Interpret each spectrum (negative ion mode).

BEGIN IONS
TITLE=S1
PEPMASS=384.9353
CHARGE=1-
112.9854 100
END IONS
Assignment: Likely salt cluster ion: C6O6F9Na2-. (p = 0.96). RT = 392 s Collision energy 30.

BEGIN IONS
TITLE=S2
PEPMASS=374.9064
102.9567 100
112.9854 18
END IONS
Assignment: Likely salt cluster ion: C5H5O10ClNa5-. (p = 0.97). RT = 393 s Collision energy 30.

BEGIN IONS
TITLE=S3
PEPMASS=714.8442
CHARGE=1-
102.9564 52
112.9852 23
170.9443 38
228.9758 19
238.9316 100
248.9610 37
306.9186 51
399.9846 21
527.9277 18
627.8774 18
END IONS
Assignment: Likely salt cluster ion: C10H10O20ClNa10-. (p = 0.77). RT = 393 s Collision energy 30.

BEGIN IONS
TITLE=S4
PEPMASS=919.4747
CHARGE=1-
152.9957 100 C3H6O5P-
277.2180 13 C18H29O2-
335.0611 10
383.7697 10
398.1106 9
407.4514 12
431.2219 14
622.4713 10
761.7264 9
764.6367 10
END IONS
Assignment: Ion formula probably C45H77O15P2-. A better scan would help confirm this. (p = 0.77). RT = 393 s Collision energy 30.
Possible structures for C45H78O15P2 [M-H]- (probability): CCCCCC=CCC=CCC=CCCCCC(=O)OCC(O)COP(=O)(O)OCC(O)COP(=O)(O)OCC(O)COC(=O)CCCCC=CCC=CCC=CCCCCC 0.12; CCC=CCC=CCC=CCCCCCCCC(=O)OCC(O)COP(=O)(O)OCC(O)COP(=O)(O)OCC(O)COC(=O)CCCCCCCC=CCC=CCC=CCC 0.08; CCC=CCC=CCC=CCCCCCCCC(=O)OCC(O)COP(=O)(O)OCC(O)COP(=O)(O)OCC(O)COC(=O)CCCCC=CCC=CCC=CCCCCC 0.07; CCC=CC=CC=CCCCCCCCCCC(=O)OCC(O)COP(=O)(O)OCC(O)COP(=O)(O)OCC(O)COC(=O)CCCCCCCCCC=CC=CC=CCC 0.04; other 0.69

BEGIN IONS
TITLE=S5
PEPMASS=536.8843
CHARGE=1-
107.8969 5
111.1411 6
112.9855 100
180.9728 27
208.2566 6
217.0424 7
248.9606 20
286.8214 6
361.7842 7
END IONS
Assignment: Reads as inorganic or metal-containing ion. (p = 0.80). RT = 393 s Collision energy 30.

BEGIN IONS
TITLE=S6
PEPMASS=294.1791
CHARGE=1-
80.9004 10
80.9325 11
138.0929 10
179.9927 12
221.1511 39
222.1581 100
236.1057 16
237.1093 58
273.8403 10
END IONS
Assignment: Ion formula C17H25O4-; adduct and structure open. What was isolated is the M+1 isotope of that ion. RT = 393 s Collision energy 30.

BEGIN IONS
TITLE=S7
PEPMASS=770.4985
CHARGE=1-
198.0799 12
279.2328 100 C18H31O2-
311.2232 30 C18H31O4-
341.8527 12
348.3348 10
410.2696 12
END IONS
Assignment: Likely formula C41H74NO10P ([M-H]-, ion C41H73NO10P-). Class: Glycerophospholipids. (p = 0.74). RT = 393 s Collision energy 30.

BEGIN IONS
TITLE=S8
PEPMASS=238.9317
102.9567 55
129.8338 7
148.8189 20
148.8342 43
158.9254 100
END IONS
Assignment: Reads as inorganic or metal-containing ion. (p = 0.80). RT = 393 s Collision energy 30.

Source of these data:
Sample origin: Helicoverpa armigera
Instrument: Thermo Fusion Tribrid Orbitrap
Preparation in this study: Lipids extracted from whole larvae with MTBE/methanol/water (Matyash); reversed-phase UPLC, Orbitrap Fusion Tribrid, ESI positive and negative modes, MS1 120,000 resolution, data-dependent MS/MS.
Time: late response (48 h)
Method: negative mode
Medium: artificial diet
Treatment: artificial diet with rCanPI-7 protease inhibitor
Material: whole larvae
Project: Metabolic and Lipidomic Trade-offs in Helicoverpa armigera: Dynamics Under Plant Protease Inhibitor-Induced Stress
